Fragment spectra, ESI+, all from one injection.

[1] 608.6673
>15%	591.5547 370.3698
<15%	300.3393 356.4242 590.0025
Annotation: Ion formula probably C41H86NO+. This scan alone may not settle the call. Much of the strong signal is not assigned to this ion. Elutes at 70.2 min.

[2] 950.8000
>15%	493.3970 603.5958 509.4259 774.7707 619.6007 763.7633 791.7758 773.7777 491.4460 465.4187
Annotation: Ion formula probably C57H108NO9+. This scan alone may not settle the call. Confidence 0.75. Elutes at 70.2 min.
Peak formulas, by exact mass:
- 774.7707 C51H100NO3+
- 773.7777 C55H99N+•
- 763.7633 C54H99O+
- 619.6007 C41H79O3+
- 491.4460 C32H59O3+

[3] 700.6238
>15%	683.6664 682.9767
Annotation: Ion formula probably C42H86NO4S+. This scan alone may not settle the call. Much of the strong signal is not assigned to this ion. Elutes at 70.3 min.

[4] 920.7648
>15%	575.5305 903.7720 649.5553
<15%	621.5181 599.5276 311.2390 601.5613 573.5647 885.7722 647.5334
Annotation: Ion formula probably C59H102NO6+. Elutes at 70.3 min.

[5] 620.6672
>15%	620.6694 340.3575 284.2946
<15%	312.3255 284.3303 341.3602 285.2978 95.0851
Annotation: Ion formula probably C42H86NO+. Confidence 0.67. Elutes at 70.3 min.
Possible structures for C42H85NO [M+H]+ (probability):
- N-icosyldocosanamide, CCCCCCCCCCCCCCCCCCCCCC(=O)NCCCCCCCCCCCCCCCCCCCC, p=0.30
- N-docosylicosanamide, CCCCCCCCCCCCCCCCCCCCCCNC(=O)CCCCCCCCCCCCCCCCCCC, p=0.12
- N-tetracosyloctadecanamide, CCCCCCCCCCCCCCCCCCCCCCCCNC(=O)CCCCCCCCCCCCCCCCC, p=0.06
- other, p=0.52
Peak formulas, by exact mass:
- 620.6694 C42H86NO+ precursor
- 340.3575 C22H46NO+
- 312.3255 C20H42NO+
- 284.3303 C19H42N+
- 284.2946 C18H38NO+

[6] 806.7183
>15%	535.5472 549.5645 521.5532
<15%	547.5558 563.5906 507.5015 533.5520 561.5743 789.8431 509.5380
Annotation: The ion is C50H96NO6+. This scan alone may not settle the call. Elutes at 70.3 min.

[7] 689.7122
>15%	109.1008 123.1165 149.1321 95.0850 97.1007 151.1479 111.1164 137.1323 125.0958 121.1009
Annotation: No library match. Candidate ion formulas, none certain: C47H93O2+ (score 0.70, explains 92%). The first would be C47H92O2 as [M+H]+. Under C47H93O2+: main product ions: 151.1479 C11H19+, 149.1321 C11H17+, 137.1323 C10H17+, 125.0958 C8H13O+, 123.1165 C9H15+, 121.1009 C9H13+, 111.1164 C8H15+, 109.1008 C8H13+, 97.1007 C7H13+, 95.0850 C7H11+. Elutes at 70.3 min.

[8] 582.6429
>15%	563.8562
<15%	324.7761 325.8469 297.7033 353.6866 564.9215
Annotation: Reads as inorganic or metal-containing ion. Confidence 0.65. Elutes at 70.4 min.

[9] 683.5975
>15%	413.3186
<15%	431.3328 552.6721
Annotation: Ion formula probably C42H83O4S+. This scan alone may not settle the call. Much of the strong signal is not assigned to this ion. Elutes at 70.4 min.

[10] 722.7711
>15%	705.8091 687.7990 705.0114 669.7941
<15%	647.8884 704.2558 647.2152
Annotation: Ion formula probably C48H100NO2+. This scan alone may not settle the call. Much of the strong signal is not assigned to this ion. Elutes at 70.5 min.

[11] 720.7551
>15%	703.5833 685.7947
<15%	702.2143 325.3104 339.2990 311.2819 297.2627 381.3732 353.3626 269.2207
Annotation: Ion formula probably C48H98NO2+. This scan alone may not settle the call. Much of the strong signal is not assigned to this ion. Elutes at 70.6 min.

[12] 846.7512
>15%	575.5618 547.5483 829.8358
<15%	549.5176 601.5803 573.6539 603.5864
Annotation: Ion formula probably C53H100NO6+. This scan alone may not settle the call. Confidence 0.70. Elutes at 70.6 min.

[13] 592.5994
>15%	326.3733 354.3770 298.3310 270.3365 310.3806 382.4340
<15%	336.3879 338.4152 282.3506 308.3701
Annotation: Ion formula probably C39H78NO2+. This scan alone may not settle the call. Much of the strong signal is not assigned to this ion. Elutes at 70.6 min.

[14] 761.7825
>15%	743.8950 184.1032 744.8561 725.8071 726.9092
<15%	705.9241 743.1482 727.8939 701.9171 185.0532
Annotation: Ion formula probably C50H101N2O2+. This ion alone may not settle the call. Elutes at 70.7 min.

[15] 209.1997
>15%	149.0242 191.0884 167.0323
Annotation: Ion formula probably C13H25N2+. This scan alone may not settle the call. Much of the strong signal is not assigned to this ion. Elutes at 70.7 min.

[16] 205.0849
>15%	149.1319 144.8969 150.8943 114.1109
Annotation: Ion formula probably C12H13O3+. Elutes at 70.8 min.

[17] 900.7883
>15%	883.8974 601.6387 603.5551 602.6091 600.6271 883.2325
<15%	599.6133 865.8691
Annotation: Ion formula probably C57H104NO6+. The selected precursor is its M+2 isotope peak. Elutes at 70.8 min.

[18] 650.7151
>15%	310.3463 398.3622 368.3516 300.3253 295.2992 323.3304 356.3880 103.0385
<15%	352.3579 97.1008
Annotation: Ion formula probably C44H92NO+. This scan alone may not settle the call. Confidence 0.77. Elutes at 70.9 min.
Peak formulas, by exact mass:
- 356.3880 C23H50NO+
- 323.3304 C22H43O+
- 310.3463 C21H44N+
- 300.3253 C19H42NO+
- 295.2992 C20H39O+
- 97.1008 C7H13+

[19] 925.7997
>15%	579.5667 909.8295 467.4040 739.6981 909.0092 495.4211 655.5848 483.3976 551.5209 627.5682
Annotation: Ion formula probably C59H106NO6+. The selected precursor is its M+1 isotope peak. Elutes at 71.1 min.

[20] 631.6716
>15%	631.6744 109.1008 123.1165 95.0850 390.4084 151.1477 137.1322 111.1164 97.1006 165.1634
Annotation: Ion formula probably C44H87O+. Confidence 0.59. Elutes at 71.1 min.
Peak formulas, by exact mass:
- 631.6744 C44H87O+ precursor
- 165.1634 C12H21+
- 151.1477 C11H19+
- 137.1322 C10H17+
- 123.1165 C9H15+
- 111.1164 C8H15+
- 109.1008 C8H13+
- 97.1006 C7H13+
- 95.0850 C7H11+

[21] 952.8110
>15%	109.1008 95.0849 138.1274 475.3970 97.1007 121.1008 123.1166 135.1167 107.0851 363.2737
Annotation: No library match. No formula scored well. Low-mass fragments fit 138.1274 C9H16N+, 135.1167 C10H15+, 123.1166 C9H15+, 121.1008 C9H13+, 109.1008 C8H13+, 107.0851 C8H11+, 97.1007 C7H13+, 95.0849 C7H11+. Elutes at 71.1 min.

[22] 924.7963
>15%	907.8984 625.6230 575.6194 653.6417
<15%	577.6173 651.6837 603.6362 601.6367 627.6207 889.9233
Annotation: Ion formula probably C59H106NO6+. Elutes at 71.2 min.

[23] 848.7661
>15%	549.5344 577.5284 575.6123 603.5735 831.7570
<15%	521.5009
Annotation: Ion formula probably C53H102NO6+. Elutes at 71.3 min.

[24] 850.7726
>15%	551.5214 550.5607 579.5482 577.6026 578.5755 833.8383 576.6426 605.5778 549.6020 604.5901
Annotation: Ion formula probably C53H102NO6+. The selected precursor is its M+2 isotope peak. Elutes at 71.3 min.

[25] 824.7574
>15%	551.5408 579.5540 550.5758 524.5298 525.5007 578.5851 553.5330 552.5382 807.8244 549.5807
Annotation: Ion formula probably C51H100NO6+. The selected precursor is its M+2 isotope peak. Elutes at 71.4 min.

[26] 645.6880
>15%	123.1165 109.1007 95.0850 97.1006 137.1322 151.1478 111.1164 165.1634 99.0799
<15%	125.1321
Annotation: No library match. Candidate ion formulas, none certain: C45H89O+ (score 0.75, explains 94%). The first would be C45H88O as [M+H]+. Under C45H89O+: assigned ions: 165.1634 C12H21+, 151.1478 C11H19+, 137.1322 C10H17+, 125.1321 C9H17+, 123.1165 C9H15+, 111.1164 C8H15+, 109.1007 C8H13+, 99.0799 C6H11O+, 97.1006 C7H13+, 95.0850 C7H11+. Elutes at 71.4 min.

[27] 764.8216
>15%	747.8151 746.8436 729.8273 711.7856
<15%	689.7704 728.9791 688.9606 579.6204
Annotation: Ion formula probably C51H106NO2+. This scan alone may not settle the call. Elutes at 71.5 min.

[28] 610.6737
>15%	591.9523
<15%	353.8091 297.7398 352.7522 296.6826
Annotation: Reads as inorganic or metal-containing ion. Confidence 0.65. Elutes at 71.6 min.

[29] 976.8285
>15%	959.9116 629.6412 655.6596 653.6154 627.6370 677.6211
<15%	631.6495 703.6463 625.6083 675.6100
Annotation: Ion formula probably C63H110NO6+. Elutes at 71.7 min.

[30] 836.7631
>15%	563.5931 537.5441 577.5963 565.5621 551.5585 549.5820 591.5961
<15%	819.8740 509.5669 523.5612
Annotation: The ion is C52H102NO6+. This scan alone may not settle the call. Elutes at 71.7 min.

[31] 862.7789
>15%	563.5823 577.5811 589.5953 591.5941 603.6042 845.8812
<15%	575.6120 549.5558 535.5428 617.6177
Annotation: Ion formula probably C54H104NO6+. This scan alone may not settle the call. Elutes at 71.8 min.

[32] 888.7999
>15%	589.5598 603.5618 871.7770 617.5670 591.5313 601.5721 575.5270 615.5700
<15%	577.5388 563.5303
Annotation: Ion formula probably C56H106NO6+. This scan alone may not settle the call. Elutes at 71.9 min.

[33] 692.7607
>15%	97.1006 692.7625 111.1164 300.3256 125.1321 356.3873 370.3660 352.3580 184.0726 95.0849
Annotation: Reads as inorganic or metal-containing ion. This scan alone may not settle the call. Confidence 0.76. Elutes at 71.9 min.

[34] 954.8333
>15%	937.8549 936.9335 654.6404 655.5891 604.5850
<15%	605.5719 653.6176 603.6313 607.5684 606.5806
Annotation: Ion formula probably C61H110NO6+. The selected precursor is its M+2 isotope peak. Elutes at 72.0 min.

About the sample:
Species: Homo sapiens
Acquired on: LTQ Orbitrap Velos
This injection: treatment: mock infection; method: lipidomics, positive mode, HSS T3 column, LTQ Orbitrap Velos; time: 12 h; extract: MPLEx chloroform phase (lipids); material: primary human microvascular endothelial cells
Study: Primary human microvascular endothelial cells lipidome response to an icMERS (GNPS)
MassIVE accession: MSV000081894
